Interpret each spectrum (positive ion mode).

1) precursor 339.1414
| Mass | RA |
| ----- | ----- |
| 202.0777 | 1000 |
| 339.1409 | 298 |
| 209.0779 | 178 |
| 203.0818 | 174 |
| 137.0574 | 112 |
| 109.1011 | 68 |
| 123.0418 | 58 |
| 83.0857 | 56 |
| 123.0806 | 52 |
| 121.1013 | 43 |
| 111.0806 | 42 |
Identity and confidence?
Ion formula probably C15H24NaO7+. tR 10.2 min.

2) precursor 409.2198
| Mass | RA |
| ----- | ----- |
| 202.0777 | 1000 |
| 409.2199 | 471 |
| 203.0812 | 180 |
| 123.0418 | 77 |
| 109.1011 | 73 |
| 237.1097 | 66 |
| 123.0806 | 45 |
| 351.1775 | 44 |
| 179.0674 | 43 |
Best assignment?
Ion formula probably C20H34NaO7+. A better scan would help confirm this. tR 10.1 min.

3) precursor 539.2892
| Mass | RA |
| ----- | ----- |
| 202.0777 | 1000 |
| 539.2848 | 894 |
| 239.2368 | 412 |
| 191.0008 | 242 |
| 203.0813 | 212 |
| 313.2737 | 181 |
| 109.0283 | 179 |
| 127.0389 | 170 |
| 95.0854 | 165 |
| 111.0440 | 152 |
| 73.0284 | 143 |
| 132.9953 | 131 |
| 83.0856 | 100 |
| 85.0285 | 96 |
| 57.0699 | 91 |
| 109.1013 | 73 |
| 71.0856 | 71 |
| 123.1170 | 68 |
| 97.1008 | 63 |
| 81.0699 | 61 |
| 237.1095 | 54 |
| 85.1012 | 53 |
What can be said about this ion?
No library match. Formula candidates: C26H43N4O6S+ 0.22. tR 10.2 min.

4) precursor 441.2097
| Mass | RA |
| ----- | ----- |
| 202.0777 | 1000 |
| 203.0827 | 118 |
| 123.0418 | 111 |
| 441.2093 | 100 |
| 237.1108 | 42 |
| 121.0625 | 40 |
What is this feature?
Ion formula probably C20H34NaO9+. This ion alone may not settle the call. Estimated probability 0.60. tR 9.5 min.
Peaks: 121.0625 = C6H10NaO+; 123.0418 = C5H8NaO2+; 441.2093 = C20H34NaO9+ (precursor)

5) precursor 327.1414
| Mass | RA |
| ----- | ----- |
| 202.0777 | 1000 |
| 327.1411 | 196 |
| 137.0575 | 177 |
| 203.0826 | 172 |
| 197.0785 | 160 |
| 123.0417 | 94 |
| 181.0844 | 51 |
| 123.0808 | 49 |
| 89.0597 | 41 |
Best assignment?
Ion formula probably C14H24NaO7+. tR 10.2 min.

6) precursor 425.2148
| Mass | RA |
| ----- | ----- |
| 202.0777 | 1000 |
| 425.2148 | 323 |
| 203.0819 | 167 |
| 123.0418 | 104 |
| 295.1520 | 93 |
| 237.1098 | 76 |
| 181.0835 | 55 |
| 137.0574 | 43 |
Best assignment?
Ion formula probably C20H34NaO8+. The call may need more than this one scan. Estimated probability 0.65. tR 10.0 min.
Peaks: 123.0418 = C5H8NaO2+; 137.0574 = C6H10NaO2+; 181.0835 = C8H14NaO3+; 237.1098 = C11H18NaO4+; 295.1520 = C14H24NaO5+; 425.2148 = C20H34NaO8+ (precursor)

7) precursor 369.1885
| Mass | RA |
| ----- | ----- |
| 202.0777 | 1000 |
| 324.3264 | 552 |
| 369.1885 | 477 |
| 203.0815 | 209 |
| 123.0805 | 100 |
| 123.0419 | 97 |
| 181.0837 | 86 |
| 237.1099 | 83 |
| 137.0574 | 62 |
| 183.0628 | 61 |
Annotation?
Ion formula probably C17H30NaO7+. tR 10.0 min.

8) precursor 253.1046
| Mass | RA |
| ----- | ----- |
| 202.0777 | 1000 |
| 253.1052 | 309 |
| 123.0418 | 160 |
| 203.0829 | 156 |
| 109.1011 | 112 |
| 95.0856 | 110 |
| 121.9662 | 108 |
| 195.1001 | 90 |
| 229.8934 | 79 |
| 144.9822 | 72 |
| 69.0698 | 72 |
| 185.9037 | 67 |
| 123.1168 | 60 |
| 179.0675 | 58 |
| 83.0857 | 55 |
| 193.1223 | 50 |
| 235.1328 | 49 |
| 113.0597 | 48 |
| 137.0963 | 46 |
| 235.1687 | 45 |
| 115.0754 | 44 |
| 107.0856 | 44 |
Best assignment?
Ion formula probably C11H18NaO5+. The call may need more than this one scan. Much of the strong signal is not assigned to this ion. tR 10.1 min.

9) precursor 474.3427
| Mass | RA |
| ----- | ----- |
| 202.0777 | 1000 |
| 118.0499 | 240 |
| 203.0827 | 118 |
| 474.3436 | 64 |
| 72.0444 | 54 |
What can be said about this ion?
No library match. Formula: undetermined. tR 10.0 min.

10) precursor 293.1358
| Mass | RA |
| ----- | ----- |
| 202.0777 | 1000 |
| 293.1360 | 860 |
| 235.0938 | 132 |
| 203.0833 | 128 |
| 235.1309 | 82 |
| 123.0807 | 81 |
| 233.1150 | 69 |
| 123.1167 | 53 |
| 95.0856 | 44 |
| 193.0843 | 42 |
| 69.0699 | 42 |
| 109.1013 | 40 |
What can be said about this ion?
Ion formula probably C14H22NaO5+. The call may need more than this one scan. tR 9.9 min.

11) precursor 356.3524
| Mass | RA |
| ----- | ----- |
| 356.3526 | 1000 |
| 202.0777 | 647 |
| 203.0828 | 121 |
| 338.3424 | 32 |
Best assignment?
Ion formula probably C22H46NO2+. tR 9.7 min.

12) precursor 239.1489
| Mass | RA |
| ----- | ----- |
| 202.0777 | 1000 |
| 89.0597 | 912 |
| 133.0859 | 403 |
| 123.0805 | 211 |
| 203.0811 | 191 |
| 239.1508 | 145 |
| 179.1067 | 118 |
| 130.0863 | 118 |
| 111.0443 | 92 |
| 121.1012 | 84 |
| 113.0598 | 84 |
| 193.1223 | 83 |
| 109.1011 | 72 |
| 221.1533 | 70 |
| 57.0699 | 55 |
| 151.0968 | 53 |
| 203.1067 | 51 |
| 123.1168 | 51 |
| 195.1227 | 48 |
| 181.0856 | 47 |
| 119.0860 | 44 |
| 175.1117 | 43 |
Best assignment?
Ion formula probably C10H23O6+. Estimated probability 0.57. tR 10.6 min.
Peaks: 57.0699 = C4H9+; 89.0597 = C4H9O2+; 109.1011 = C8H13+; 111.0443 = C6H7O2+; 113.0598 = C6H9O2+; 119.0860 = C9H11+; 121.1012 = C9H13+; 123.0805 = C8H11O+; 123.1168 = C9H15+; 133.0859 = C6H13O3+; 151.0968 = C6H15O4+; 195.1227 = C8H19O5+; 239.1508 = C10H23O6+ (precursor)
Chance of each structure for C10H22O6 [M+H]+: pentaethylene glycol, OCCOCCOCCOCCOCCO: 0.42; none of these: 0.58

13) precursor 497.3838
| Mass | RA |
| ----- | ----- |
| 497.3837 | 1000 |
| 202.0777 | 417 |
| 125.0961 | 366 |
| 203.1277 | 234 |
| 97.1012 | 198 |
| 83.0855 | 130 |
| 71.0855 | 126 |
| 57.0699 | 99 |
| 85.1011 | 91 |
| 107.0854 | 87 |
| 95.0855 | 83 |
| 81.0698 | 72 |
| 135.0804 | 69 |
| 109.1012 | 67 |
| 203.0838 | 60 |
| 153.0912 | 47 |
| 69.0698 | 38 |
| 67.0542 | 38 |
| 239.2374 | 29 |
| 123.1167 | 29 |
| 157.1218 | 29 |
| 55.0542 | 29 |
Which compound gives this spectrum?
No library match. Formula: undetermined. tR 10.2 min.

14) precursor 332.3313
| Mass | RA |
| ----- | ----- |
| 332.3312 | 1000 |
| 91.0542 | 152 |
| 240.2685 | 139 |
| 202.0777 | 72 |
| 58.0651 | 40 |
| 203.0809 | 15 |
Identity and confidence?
[M]+ of C23H42N; a weak lead is Benzyl-dimethyl-tetradecylammonium, CCCCCCCCCCCCCC[N+](C)(C)Cc1ccccc1 or something close to it. Estimated probability 0.61. tR 9.8 min.
Peaks: 58.0651 = C3H8N+; 91.0542 = C7H7+; 240.2685 = C16H34N+; 332.3312 = C23H42N+ (precursor)
Chance of each structure for C23H42N [M]+: Benzyl-dimethyl-tetradecylammonium, CCCCCCCCCCCCCC[N+](C)(C)Cc1ccccc1: 0.61; none of these: 0.39

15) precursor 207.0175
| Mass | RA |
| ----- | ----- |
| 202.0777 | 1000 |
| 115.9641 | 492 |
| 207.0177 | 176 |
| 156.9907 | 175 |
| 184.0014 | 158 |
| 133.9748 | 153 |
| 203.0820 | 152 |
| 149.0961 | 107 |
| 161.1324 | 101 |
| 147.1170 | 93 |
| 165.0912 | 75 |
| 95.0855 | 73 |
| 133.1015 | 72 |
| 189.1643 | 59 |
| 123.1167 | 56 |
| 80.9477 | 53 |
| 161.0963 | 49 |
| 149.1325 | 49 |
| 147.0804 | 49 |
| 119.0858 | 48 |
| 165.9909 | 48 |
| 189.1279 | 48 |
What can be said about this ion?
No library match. Formula: undetermined. tR 10.5 min.

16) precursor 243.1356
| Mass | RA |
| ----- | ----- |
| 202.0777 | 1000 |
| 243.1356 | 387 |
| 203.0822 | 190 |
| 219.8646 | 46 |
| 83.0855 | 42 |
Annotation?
Ion formula C14H20NaO2+; adduct and structure open. This ion alone may not settle the call. Much of the strong signal is not assigned to this ion. tR 9.7 min.

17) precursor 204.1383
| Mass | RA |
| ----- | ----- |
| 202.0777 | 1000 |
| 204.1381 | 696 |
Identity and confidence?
Ion formula probably C13H18NO+. tR 9.8 min.

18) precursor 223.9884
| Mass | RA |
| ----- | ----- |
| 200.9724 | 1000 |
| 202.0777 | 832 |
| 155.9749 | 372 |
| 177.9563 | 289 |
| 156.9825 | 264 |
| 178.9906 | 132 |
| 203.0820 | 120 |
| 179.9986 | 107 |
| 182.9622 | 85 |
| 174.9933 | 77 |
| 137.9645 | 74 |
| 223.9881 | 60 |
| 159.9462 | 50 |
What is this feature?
Reads as metal adduct ion. Estimated probability 0.80. tR 10.5 min.

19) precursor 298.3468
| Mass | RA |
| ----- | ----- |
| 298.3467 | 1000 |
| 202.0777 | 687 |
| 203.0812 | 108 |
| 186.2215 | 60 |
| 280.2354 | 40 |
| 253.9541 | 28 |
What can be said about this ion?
Ion formula probably C20H44N+. tR 9.8 min.

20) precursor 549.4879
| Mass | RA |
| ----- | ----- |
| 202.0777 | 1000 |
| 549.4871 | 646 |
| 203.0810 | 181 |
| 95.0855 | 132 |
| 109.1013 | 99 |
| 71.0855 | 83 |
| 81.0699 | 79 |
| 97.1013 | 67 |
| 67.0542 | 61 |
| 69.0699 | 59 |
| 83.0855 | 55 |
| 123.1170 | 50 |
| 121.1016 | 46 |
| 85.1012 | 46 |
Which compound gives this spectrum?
Ion formula probably C35H65O4+. The call may need more than this one scan. tR 9.5 min.

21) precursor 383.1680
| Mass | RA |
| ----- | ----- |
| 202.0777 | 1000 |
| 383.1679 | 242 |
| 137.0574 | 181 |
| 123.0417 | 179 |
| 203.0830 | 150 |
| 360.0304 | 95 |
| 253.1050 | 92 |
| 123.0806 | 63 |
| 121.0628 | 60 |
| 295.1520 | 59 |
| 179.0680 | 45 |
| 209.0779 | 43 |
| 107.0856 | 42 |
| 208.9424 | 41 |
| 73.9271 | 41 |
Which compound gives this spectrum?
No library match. Formula candidates: C17H28NaO8+ 0.19. tR 10.6 min.

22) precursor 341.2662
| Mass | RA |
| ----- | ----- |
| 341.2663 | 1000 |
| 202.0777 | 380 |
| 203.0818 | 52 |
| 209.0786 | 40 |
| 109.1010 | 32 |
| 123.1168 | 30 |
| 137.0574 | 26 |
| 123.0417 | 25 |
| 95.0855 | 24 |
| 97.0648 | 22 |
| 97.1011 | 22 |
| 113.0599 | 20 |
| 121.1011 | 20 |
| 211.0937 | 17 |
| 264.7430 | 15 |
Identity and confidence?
Ion formula C18H38NaO4+; adduct and structure open. This ion alone may not settle the call. tR 10.7 min.

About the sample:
Instrument: Orbitrap Exploris 480
Method: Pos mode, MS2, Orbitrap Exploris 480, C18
Run type: blank
Dataset: DOM Interlab Ring Trial LCMS - Lab 26
